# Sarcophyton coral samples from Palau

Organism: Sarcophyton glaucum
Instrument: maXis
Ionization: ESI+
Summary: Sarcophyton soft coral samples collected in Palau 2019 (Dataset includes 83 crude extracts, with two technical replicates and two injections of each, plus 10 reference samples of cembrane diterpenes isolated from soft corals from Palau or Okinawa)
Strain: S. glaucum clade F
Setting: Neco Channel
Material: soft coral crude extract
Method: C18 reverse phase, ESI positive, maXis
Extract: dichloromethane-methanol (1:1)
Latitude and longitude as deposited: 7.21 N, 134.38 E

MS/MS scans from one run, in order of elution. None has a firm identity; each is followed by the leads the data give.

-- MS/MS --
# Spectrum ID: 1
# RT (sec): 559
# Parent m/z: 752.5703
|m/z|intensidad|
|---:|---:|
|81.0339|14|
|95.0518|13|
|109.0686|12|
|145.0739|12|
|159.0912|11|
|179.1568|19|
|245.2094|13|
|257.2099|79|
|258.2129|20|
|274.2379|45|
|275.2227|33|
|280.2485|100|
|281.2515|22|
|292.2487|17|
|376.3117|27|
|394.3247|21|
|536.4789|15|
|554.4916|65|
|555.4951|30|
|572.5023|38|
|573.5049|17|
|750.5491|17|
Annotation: Tentative composition C43H78NO9+. This ion alone may not settle the call.

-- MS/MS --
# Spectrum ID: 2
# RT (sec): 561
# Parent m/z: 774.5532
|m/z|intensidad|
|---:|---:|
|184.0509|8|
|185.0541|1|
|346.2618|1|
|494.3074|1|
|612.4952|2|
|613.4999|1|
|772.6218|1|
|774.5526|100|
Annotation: Tentative composition C43H77NNaO9+. A better scan would help confirm this.

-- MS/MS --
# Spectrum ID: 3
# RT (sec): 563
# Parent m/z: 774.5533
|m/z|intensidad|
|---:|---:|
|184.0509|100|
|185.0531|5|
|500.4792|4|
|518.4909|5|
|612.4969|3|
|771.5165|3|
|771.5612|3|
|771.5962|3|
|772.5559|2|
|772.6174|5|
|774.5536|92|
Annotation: Likely the lipid HexCer 37:4;O3 (C43H77NO9, [M+Na]+). A better scan would help confirm this. Confidence 0.72.
Peak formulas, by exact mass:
  184.0509 C12H8O2+•
  518.4909 C32H65NNaO2+
  774.5536 precursor

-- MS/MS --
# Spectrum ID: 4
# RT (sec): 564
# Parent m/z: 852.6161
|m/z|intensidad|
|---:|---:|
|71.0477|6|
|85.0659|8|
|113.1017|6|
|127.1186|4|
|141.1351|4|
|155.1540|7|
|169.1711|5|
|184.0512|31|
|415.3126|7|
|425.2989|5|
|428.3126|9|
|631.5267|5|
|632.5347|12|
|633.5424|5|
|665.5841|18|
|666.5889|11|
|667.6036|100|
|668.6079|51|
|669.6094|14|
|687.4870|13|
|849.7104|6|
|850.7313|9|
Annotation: Tentative composition C48H87NO9P+. Confidence 0.52.
Peak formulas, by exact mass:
  428.3126 C20H47NO6P+
  665.5841 C38H82O6P+
  667.6036 C45H79O3+
  668.6079 C45H80O3+•

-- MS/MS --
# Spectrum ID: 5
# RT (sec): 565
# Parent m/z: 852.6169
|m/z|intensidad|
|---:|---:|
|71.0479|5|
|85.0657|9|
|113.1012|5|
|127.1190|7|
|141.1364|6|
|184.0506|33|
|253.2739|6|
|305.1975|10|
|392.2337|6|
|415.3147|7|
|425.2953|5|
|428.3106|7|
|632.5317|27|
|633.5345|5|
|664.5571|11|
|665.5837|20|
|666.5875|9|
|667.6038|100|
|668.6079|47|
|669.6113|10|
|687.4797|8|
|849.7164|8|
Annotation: Tentative composition C48H87NO9P+. Confidence 0.52.
Peak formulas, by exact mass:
  85.0657 C5H9O+
  305.1975 C18H27NO3+•
  392.2337 C22H35NO3P+
  664.5571 C41H77O4P+•
  665.5837 C38H82O6P+
  667.6038 C45H79O3+

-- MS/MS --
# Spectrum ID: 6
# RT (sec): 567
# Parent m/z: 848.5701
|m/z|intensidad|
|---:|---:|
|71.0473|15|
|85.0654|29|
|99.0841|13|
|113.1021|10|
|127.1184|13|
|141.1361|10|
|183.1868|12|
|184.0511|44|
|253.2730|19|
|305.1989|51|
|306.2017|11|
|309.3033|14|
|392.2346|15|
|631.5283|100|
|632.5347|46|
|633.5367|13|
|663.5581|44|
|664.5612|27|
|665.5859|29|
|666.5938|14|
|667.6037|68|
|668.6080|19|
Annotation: By mass alone: 85.0654 C5H9O+. Formula: undetermined. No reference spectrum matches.

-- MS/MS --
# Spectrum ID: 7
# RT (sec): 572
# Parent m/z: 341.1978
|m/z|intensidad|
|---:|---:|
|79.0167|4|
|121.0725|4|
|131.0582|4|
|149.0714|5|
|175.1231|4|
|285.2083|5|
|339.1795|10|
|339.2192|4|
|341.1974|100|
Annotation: Tentative composition C19H25N4O2+. Confidence 0.57.
Ranked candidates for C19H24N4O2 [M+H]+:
  CC(Nc1ccccn1)C(=O)N1CCN(Cc2ccc(O)cc2)CC1 (in silico) 12%
  other 88%
Peak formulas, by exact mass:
  79.0167 C3HN3+•
  149.0714 C8H9N2O+
  175.1231 C11H15N2+
  285.2083 C17H25N4+
  341.1974 precursor

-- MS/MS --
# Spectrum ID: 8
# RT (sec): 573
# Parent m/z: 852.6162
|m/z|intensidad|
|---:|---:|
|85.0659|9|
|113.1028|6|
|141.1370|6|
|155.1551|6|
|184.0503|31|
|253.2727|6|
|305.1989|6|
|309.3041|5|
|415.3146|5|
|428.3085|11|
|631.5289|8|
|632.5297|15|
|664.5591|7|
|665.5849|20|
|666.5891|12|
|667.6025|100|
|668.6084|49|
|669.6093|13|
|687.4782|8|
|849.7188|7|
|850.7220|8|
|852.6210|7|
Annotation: Tentative composition C48H87NO9P+. Confidence 0.52.
Peak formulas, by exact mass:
  631.5289 C40H71O5+
  632.5297 C40H73O3P+•
  667.6025 C45H79O3+
  852.6210 precursor

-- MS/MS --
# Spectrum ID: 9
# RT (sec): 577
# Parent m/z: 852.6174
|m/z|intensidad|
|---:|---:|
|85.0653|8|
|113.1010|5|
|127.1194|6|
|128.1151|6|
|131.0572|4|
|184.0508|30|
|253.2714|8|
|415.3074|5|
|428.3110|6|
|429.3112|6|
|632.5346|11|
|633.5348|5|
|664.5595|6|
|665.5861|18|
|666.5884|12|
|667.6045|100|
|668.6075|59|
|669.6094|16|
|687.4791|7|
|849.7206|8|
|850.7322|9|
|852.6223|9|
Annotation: Tentative composition C48H87NO9P+. Confidence 0.52.
Peak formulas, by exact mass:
  85.0653 C5H9O+
  429.3112 C24H46O4P+
  633.5348 C40H74O3P+
  667.6045 C45H79O3+

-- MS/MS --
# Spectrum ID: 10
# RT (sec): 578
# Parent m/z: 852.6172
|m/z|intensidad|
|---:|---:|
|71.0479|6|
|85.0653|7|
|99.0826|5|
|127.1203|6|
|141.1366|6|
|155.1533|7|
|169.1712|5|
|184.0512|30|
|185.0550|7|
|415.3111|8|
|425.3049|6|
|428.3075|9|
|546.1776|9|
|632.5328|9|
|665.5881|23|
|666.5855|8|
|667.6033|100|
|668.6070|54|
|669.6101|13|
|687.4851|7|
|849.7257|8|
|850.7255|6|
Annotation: Tentative composition C48H87NO9P+. Confidence 0.52.
Peak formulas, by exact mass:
  85.0653 C5H9O+
  425.3049 C28H41O3+
  665.5881 C45H77O3+
  667.6033 C45H79O3+

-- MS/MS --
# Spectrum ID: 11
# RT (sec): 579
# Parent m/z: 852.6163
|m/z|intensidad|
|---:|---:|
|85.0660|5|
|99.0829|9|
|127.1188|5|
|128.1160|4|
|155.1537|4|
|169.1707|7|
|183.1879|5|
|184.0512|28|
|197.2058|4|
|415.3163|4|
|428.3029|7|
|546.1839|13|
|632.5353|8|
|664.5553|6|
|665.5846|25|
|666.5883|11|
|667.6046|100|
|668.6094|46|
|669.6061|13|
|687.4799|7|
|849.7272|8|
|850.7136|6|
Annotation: Tentative composition C48H87NO9P+. Confidence 0.52.
Peak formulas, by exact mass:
  667.6046 C45H79O3+
  669.6061 C44H79NO3+•

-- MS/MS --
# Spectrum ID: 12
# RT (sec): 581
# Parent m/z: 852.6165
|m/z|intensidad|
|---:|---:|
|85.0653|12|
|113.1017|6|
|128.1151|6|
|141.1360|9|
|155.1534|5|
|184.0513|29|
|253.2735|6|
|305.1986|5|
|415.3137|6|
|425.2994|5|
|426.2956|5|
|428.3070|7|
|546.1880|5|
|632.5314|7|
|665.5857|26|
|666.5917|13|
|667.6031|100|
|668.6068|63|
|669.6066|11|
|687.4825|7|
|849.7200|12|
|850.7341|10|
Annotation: Tentative composition C48H87NO9P+. Confidence 0.52.
Peak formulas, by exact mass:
  85.0653 C5H9O+
  667.6031 C45H79O3+

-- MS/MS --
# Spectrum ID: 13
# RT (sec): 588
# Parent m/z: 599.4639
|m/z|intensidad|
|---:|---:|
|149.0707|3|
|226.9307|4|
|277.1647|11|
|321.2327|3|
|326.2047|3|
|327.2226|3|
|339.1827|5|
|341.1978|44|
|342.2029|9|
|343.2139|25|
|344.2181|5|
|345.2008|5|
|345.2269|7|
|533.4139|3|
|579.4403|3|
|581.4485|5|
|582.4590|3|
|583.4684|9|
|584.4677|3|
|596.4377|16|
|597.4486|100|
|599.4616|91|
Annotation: Formula candidates: C33H63N2O7+, score 0.17. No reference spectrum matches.

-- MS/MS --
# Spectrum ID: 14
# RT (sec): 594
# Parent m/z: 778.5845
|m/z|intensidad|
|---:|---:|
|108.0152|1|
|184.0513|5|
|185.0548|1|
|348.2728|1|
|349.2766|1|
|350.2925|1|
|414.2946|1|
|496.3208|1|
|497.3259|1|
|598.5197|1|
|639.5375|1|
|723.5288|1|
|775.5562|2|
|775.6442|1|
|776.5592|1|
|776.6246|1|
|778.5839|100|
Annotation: Tentative composition C43H81NNaO9+. This ion alone may not settle the call.

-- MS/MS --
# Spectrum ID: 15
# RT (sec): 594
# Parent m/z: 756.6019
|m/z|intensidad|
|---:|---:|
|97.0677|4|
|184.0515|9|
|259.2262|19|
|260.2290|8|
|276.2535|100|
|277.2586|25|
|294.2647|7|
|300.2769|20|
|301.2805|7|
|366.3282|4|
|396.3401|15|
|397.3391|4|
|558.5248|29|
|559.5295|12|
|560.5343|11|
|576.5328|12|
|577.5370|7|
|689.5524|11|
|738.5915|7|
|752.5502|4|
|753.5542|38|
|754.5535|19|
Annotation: Tentative composition C43H82NO9+. A better scan would help confirm this. Confidence 0.73.
Peak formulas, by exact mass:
  259.2262 C15H31O3+
  276.2535 C15H34NO3+
  396.3401 C28H44O+•
  558.5248 C37H68NO2+

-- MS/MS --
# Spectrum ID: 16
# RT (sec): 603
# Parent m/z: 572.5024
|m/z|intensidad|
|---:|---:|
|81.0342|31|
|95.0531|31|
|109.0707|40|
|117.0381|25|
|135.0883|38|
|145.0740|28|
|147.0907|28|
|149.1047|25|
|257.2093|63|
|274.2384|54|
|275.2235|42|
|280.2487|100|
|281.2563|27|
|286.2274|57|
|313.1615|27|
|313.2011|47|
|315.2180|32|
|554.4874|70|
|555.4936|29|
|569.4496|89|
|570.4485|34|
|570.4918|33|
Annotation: Formula: undetermined. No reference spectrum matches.

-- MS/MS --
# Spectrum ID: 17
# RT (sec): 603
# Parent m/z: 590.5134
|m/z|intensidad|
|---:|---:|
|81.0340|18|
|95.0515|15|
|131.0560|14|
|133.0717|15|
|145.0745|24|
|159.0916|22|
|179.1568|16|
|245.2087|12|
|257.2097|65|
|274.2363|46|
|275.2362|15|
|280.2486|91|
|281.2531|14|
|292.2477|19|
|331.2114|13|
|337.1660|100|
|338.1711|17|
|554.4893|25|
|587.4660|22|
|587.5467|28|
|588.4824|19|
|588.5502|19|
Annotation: By mass alone: 159.0916 C10H11N2+, 81.0340 C5H5O+. Commonly read as 159.0916 (tryptophan immonium), though other structures fit. Formula: undetermined. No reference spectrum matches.

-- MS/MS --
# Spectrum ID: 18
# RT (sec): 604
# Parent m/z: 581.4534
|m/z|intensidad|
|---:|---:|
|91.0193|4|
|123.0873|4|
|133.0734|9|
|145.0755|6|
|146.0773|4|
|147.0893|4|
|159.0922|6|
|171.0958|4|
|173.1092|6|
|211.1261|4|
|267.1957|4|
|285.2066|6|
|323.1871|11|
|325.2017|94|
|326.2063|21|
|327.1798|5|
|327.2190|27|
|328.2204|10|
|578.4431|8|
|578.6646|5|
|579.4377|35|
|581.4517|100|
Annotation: By mass alone: 159.0922 C10H11N2+, 145.0755 C9H9N2+. Formula: undetermined. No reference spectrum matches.

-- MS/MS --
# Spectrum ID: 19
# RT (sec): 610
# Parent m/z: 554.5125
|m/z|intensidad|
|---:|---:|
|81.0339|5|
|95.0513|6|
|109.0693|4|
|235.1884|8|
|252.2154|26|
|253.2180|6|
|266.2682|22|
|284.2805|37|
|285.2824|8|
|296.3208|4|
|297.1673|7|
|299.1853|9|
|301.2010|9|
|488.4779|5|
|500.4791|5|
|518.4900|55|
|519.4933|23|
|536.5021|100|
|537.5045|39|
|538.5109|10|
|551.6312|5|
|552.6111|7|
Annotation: Mass differences fit H2O to 536.5021, 2 H2O to 518.4900. Formula: undetermined. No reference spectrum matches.

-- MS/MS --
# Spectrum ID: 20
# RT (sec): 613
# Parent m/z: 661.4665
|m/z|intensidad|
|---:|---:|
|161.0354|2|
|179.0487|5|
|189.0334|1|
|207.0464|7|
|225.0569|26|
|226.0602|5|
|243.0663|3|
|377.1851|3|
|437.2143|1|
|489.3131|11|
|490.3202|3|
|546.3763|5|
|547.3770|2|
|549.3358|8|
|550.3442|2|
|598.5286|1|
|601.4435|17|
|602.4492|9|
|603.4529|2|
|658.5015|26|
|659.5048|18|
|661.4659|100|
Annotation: Tentative composition C37H66NaO8+.

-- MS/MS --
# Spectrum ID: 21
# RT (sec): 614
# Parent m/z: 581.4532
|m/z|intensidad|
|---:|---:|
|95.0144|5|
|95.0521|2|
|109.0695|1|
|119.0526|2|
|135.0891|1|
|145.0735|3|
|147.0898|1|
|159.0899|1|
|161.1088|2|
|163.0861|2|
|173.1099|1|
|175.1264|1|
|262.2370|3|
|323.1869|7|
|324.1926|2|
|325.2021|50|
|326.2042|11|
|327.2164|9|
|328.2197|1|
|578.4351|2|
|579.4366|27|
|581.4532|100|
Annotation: Formula candidates: C33H61N2O6+, score 0.59. Under C33H61N2O6+: fragment formulas: 327.2164 C18H31O5+, 325.2021 C18H29O5+, 262.2370 C14H32NO3+, 163.0861 C9H11N2O+. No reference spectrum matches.

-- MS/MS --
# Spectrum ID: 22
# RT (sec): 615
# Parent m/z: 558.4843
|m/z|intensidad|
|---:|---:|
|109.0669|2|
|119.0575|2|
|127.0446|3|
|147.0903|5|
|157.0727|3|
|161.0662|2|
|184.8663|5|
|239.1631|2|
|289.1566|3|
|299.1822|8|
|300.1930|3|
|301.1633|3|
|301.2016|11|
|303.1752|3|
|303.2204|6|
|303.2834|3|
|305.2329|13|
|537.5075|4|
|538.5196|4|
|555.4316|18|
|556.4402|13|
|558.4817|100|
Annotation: Formula: undetermined. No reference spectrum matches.
